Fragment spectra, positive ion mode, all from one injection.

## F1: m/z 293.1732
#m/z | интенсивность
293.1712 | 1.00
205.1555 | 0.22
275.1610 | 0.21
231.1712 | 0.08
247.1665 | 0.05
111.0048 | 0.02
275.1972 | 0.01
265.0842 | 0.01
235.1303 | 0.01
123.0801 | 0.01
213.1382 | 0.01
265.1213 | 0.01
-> Precursor loses CH2O2 to 247.1665. By mass alone: 123.0801 C8H11O+. RT 6.8 min.

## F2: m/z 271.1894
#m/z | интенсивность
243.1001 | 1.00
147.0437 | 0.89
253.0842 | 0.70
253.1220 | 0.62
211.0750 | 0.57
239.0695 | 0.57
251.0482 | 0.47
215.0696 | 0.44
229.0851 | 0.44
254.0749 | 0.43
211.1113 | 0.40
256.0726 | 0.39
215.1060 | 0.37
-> The ion is C15H27O4+. A better scan would help confirm this. RT 6.8 min.

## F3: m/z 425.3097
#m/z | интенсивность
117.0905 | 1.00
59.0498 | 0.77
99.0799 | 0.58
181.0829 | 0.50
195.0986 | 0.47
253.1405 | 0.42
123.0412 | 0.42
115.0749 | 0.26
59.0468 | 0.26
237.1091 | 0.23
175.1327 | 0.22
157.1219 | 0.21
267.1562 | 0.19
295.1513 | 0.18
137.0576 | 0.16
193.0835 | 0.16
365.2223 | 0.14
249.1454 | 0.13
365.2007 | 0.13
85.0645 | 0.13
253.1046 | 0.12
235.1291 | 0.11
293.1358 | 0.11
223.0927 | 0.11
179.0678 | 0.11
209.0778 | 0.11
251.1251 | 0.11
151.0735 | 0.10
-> Likely PPG (7), CC(O)COC(C)COC(C)COC(C)COC(C)COC(C)COC(C)CO (C21H44O8, [M+H]+). RT 6.6 min.

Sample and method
Source given for the study: environmental samples
Instrument: LTQ Orbitrap Elite
Material: sea spray aerosol on filter
Dataset: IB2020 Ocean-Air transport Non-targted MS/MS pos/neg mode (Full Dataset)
